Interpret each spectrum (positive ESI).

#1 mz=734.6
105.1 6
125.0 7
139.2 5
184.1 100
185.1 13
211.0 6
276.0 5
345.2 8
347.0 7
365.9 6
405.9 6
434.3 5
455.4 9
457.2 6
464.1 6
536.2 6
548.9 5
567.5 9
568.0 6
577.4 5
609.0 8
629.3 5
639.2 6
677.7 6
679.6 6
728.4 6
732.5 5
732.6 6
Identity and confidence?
Tentative composition C41H85NO7P+. Elutes at 2.7 min.

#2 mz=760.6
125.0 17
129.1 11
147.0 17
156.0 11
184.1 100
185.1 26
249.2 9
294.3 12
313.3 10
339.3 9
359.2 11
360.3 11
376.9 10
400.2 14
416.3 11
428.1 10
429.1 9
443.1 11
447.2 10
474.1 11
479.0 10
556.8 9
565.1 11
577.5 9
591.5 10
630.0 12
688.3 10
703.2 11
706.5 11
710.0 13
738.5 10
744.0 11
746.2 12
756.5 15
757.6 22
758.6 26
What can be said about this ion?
Tentatively the lipid PC O-35:1 (C43H87NO7P, [M]+). Elutes at 3.3 min.

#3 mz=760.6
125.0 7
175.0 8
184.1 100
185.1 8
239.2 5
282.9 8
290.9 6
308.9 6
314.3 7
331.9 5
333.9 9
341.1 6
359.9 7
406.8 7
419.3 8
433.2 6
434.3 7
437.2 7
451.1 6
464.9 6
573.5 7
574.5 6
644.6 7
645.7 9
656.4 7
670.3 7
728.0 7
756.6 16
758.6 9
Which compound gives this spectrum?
Probably PC O-35:1, C43H86NO7P, as [M+H]+. Elutes at 3.8 min.

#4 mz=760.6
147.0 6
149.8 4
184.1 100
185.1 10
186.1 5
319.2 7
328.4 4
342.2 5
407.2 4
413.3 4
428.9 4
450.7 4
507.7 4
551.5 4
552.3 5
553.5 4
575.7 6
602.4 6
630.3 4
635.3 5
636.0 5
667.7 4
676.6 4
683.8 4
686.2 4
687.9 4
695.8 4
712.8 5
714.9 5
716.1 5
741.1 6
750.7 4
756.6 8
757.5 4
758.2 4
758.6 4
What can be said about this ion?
Tentatively the lipid PC O-35:1 (C43H87NO7P, [M]+). Elutes at 5.4 min.

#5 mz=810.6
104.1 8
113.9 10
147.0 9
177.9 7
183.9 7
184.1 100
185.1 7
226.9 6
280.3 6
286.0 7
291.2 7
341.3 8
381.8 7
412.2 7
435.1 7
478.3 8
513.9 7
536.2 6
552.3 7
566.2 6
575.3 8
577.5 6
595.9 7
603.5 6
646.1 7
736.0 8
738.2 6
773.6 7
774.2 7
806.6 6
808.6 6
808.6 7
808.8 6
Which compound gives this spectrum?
Tentative composition C47H89NO7P+. Elutes at 6.8 min.

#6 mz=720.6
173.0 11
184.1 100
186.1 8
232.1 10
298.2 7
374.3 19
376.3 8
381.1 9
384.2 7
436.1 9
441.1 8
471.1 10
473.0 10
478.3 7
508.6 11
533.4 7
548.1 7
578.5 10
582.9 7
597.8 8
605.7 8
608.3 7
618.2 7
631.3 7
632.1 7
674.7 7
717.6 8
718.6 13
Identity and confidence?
Tentative composition C40H83NO7P+. Elutes at 7.5 min.

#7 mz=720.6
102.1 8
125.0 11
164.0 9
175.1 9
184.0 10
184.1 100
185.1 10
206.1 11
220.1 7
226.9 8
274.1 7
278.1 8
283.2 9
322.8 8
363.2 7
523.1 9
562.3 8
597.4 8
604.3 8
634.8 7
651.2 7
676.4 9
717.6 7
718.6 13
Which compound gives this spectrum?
C40H83NO7P+; most likely C40H82NO7P as [M+H]+. No structure assigned. Class: Glycerophospholipids. Elutes at 7.7 min.

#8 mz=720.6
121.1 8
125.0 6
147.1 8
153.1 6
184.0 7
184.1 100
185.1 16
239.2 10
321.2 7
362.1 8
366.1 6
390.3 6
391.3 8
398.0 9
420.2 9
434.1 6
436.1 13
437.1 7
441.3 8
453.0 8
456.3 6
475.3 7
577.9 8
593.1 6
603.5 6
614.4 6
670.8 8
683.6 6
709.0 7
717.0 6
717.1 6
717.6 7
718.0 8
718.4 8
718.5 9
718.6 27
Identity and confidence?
C40H83NO7P+; most likely C40H82NO7P as [M+H]+. No structure assigned. Class: Glycerophospholipids. Elutes at 8.2 min.

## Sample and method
Organism listed for the study: Homo sapiens
Acquired on: maXis
Preparation in this study: Samples extracted with ethyl acetate or methanol; analysed by LC-MS/MS on a maXis qTOF instrument.
Sample: clinical group: cystic fibrosis; extract: ethyl acetate
Dataset: Lung cysticFibrosis tandemMS
